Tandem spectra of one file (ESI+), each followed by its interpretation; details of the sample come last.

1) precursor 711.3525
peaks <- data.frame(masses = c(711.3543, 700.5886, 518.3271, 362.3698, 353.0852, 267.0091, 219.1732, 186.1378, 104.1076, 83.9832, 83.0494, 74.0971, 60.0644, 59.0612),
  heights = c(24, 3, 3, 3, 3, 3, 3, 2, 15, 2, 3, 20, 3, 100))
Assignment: By mass alone: 104.1076 C5H14NO+, 74.0971 C4H12N+, 59.0612 C2H7N2+. No formula scored well. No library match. Observed at 1.5 min.

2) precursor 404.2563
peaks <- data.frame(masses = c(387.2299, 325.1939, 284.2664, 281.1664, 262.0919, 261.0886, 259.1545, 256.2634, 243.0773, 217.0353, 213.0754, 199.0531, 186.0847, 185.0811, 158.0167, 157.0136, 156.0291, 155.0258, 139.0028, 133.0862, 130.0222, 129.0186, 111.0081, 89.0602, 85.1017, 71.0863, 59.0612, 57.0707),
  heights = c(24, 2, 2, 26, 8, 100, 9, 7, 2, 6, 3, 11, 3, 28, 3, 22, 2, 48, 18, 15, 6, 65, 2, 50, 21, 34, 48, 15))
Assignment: Ion formula C21H39ClNO4+; adduct and structure open. This scan alone may not settle the call. (p = 0.94). Observed at 1.6 min.
Assigned peaks: 387.2299 = C21H36ClO4+ loss of NH3 | 261.0886 = C12H18ClO4+ | 256.2634 = C16H34NO+ | 199.0531 = C10H12ClO2+ | 185.0811 = C9H13O4+ | 155.0258 = C8H8ClO+ | 129.0186 = C5H5O4+ | 85.1017 = C6H13+ | 71.0863 = C5H11+ | 57.0707 = C4H9+

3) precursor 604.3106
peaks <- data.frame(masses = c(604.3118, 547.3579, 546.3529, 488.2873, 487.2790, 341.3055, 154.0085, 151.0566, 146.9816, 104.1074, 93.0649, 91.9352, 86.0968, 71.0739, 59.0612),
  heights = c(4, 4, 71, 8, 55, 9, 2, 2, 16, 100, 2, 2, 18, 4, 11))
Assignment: By mass alone: 104.1074 C5H14NO+, 86.0968 C5H12N+, 59.0612 C2H7N2+. No formula scored well. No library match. Observed at 2.2 min.

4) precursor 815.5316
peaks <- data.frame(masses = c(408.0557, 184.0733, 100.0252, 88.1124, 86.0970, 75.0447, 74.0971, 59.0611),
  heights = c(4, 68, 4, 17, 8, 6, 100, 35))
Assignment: By mass alone: 88.1124 C5H14N+, 86.0970 C5H12N+, 75.0447 C3H7O2+, 74.0971 C4H12N+, 59.0611 C2H7N2+. No formula scored well. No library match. Observed at 2.7 min.

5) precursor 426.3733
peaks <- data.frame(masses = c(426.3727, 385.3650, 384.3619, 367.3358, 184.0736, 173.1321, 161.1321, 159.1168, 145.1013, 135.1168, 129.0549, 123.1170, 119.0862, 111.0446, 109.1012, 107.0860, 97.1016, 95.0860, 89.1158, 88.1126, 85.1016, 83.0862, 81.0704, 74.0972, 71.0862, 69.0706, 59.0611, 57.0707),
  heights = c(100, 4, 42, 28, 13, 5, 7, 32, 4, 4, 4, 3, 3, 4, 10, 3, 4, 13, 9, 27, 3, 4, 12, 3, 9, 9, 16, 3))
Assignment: Ion formula probably C29H48NO+. This scan alone may not settle the call. (p = 0.74). Observed at 3.8 min.
Assigned peaks: 426.3727 = precursor | 384.3619 = C27H46N+ loss of C2H2O | 367.3358 = C27H43+ loss of C2H5NO | 173.1321 = C13H17+ | 161.1321 = C12H17+ | 159.1168 = C12H15+ | 145.1013 = C11H13+ | 135.1168 = C10H15+ | 123.1170 = C9H15+ | 119.0862 = C9H11+ | 109.1012 = C8H13+ | 107.0860 = C8H11+ | 97.1016 = C7H13+ | 95.0860 = C7H11+ | 88.1126 = C5H14N+ | 85.1016 = C6H13+ | 83.0862 = C6H11+ | 81.0704 = C6H9+ | 74.0972 = C4H12N+ | 71.0862 = C5H11+ | 69.0706 = C5H9+ | 57.0707 = C4H9+

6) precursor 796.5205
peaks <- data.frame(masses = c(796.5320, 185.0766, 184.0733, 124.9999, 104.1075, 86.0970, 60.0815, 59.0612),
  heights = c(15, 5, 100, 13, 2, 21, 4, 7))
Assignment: By mass alone: 86.0970 C5H12N+, 59.0612 C2H7N2+. No formula scored well. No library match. Observed at 4.0 min.

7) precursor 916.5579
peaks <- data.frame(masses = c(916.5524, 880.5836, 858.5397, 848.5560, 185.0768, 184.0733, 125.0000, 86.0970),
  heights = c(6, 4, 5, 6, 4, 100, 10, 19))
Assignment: Ion formula probably C49H84NNaO11P+. This ion alone may not settle the call. (p = 0.59). Observed at 4.4 min.
Assigned peaks: 86.0970 = C5H12N+

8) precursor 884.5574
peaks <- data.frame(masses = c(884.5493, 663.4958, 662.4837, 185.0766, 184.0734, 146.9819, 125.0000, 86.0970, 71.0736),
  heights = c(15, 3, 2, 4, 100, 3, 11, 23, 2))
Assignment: Ion formula probably C45H84NNaO12P+. This ion alone may not settle the call. (p = 0.62). Observed at 4.4 min.
Assigned peaks: 86.0970 = C5H12N+

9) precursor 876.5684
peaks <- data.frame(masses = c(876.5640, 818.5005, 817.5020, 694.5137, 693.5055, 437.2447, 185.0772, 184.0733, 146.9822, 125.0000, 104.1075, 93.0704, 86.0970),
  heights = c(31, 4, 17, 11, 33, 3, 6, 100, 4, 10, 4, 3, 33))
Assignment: Mass differences fit C3H9N to 817.5020. By mass alone: 86.0970 C5H12N+. No formula scored well. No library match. Observed at 4.5 min.

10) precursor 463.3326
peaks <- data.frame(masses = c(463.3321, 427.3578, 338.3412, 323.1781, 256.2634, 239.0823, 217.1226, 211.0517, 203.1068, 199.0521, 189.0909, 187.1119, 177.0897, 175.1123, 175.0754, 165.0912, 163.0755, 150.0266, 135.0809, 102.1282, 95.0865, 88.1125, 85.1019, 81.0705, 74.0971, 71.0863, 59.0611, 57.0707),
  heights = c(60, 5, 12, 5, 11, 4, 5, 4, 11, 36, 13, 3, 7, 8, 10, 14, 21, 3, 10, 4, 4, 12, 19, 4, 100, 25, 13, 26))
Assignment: By mass alone: 88.1125 C5H14N+, 85.1019 C6H13+, 74.0971 C4H12N+, 71.0863 C5H11+, 59.0611 C2H7N2+, 57.0707 C4H9+. Formula candidates: C30H43N2O2+ 0.12. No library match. Observed at 5.2 min.

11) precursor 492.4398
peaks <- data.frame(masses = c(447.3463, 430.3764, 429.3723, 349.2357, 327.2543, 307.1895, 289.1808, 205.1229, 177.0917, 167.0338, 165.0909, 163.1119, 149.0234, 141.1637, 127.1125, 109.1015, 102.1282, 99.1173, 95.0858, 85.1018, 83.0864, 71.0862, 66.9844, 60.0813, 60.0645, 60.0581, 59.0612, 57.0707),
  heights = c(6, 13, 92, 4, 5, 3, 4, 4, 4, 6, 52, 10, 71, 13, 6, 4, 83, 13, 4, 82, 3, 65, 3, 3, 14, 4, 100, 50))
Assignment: Ion formula C31H58NO3+; adduct and structure open. (p = 0.95). Observed at 5.4 min.
Assigned peaks: 429.3723 = C29H49O2+ loss of C2H9NO | 205.1229 = C13H17O2+ | 165.0909 = C10H13O2+ | 163.1119 = C11H15O+ | 141.1637 = C10H21+ | 127.1125 = C8H15O+ | 99.1173 = C7H15+ | 85.1018 = C6H13+ | 71.0862 = C5H11+ | 57.0707 = C4H9+

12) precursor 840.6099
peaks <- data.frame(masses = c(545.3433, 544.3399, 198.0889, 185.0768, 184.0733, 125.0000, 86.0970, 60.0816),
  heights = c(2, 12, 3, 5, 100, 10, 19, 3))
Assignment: Ion formula probably C47H87NO9P+. (p = 0.50). Observed at 6.0 min.
Assigned peaks: 544.3399 = C28H51NO7P+ | 125.0000 = C2H6O4P+ | 86.0970 = C5H12N+

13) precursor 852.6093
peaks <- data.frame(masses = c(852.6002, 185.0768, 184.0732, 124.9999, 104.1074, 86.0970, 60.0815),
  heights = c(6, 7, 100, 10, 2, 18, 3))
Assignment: Probably PC 40:5;O, C48H86NO9P, as [M+H]+. (p = 0.74). Observed at 6.2 min.
Assigned peaks: 124.9999 = C2H6O4P+ | 86.0970 = C5H12N+

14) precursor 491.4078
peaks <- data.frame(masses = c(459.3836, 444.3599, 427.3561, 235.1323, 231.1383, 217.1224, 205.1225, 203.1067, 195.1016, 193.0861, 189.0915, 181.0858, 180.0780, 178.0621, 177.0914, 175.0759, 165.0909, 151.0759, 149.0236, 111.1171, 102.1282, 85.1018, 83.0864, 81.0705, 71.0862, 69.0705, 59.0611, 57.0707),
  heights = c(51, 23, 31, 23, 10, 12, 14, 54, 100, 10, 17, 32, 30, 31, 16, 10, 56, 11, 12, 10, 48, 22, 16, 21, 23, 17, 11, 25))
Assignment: Ion formula probably C31H55O4+. (p = 0.58). Observed at 6.8 min.
Assigned peaks: 459.3836 = C30H51O3+ loss of CH4O | 427.3561 = C29H47O2+ loss of C2H8O2 | 235.1323 = C14H19O3+ | 231.1383 = C15H19O2+ | 217.1224 = C14H17O2+ | 205.1225 = C13H17O2+ | 203.1067 = C13H15O2+ | 195.1016 = C11H15O3+ | 193.0861 = C11H13O3+ | 189.0915 = C12H13O2+ | 181.0858 = C10H13O3+ | 177.0914 = C11H13O2+ | 175.0759 = C11H11O2+ | 165.0909 = C10H13O2+ | 151.0759 = C9H11O2+ | 149.0236 = C8H5O3+ | 111.1171 = C8H15+ | 85.1018 = C6H13+ | 83.0864 = C6H11+ | 81.0705 = C6H9+ | 71.0862 = C5H11+ | 69.0705 = C5H9+ | 57.0707 = C4H9+

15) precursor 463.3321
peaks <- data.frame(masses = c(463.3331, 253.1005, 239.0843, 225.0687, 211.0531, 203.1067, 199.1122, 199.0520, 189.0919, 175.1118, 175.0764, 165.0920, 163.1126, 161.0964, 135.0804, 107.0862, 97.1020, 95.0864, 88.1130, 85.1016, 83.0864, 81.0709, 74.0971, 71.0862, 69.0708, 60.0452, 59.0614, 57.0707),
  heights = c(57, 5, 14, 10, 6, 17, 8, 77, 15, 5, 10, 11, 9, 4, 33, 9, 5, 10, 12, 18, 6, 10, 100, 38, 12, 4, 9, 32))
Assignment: By mass alone: 107.0862 C8H11+, 95.0864 C7H11+, 88.1130 C5H14N+, 85.1016 C6H13+, 83.0864 C6H11+, 81.0709 C6H9+, 74.0971 C4H12N+, 71.0862 C5H11+, 69.0708 C5H9+, 59.0614 C2H7N2+, 57.0707 C4H9+. No formula scored well. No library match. Observed at 6.8 min.

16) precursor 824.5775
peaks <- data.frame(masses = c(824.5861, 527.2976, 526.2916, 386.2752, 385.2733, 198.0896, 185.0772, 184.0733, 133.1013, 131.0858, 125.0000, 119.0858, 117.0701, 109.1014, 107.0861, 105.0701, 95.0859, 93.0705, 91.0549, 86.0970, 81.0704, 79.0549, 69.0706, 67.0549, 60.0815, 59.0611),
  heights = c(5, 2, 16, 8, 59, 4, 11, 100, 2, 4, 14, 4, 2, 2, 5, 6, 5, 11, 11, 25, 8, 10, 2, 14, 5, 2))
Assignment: Probably PC 38:5;O, C46H82NO9P, as [M+H]+. (p = 0.83). Observed at 8.0 min.
Assigned peaks: 824.5861 = precursor | 526.2916 = C27H45NO7P+ | 131.0858 = C10H11+ | 125.0000 = C2H6O4P+ | 107.0861 = C8H11+ | 105.0701 = C8H9+ | 95.0859 = C7H11+ | 93.0705 = C7H9+ | 91.0549 = C7H7+ | 86.0970 = C5H12N+ | 81.0704 = C6H9+ | 79.0549 = C6H7+ | 67.0549 = C5H7+ | 60.0815 = C3H10N+

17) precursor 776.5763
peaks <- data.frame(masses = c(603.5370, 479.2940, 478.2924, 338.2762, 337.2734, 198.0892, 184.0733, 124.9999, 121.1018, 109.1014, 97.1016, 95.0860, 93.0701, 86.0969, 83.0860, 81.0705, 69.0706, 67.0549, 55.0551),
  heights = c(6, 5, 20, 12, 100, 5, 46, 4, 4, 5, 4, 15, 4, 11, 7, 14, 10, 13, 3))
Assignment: By mass alone: 109.1014 C8H13+, 95.0860 C7H11+, 86.0969 C5H12N+, 83.0860 C6H11+, 81.0705 C6H9+, 69.0706 C5H9+, 67.0549 C5H7+. No formula scored well. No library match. Observed at 8.6 min.

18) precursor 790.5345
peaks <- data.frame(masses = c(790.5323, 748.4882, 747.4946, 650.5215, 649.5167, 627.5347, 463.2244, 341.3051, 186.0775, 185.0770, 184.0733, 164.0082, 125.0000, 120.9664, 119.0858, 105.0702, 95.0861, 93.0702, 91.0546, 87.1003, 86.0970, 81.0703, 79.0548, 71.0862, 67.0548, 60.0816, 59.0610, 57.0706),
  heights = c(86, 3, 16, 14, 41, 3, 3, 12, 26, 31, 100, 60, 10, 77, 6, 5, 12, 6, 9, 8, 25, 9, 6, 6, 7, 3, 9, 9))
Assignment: Ion formula probably C43H78NNaO8P+. This scan alone may not settle the call. (p = 0.74). Observed at 9.3 min.
Assigned peaks: 790.5323 = precursor | 747.4946 = C41H73NaO8P+ loss of C2H5N | 649.5167 = C41H70NaO4+ | 341.3051 = C21H41O3+ | 164.0082 = C2H8NNaO4P+ | 119.0858 = C9H11+ | 105.0702 = C8H9+ | 95.0861 = C7H11+ | 93.0702 = C7H9+ | 91.0546 = C7H7+ | 86.0970 = C5H12N+ | 81.0703 = C6H9+ | 79.0548 = C6H7+ | 71.0862 = C5H11+ | 67.0548 = C5H7+ | 57.0706 = C4H9+

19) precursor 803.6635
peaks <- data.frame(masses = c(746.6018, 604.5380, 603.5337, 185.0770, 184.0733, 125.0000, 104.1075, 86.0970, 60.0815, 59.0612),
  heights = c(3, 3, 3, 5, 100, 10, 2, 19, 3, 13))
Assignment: By mass alone: 86.0970 C5H12N+, 59.0612 C2H7N2+. No formula scored well. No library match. Observed at 9.6 min.

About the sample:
Organism: Homo sapiens
Extract: chloroform/methanol (2:1)
Material: plasma
Study: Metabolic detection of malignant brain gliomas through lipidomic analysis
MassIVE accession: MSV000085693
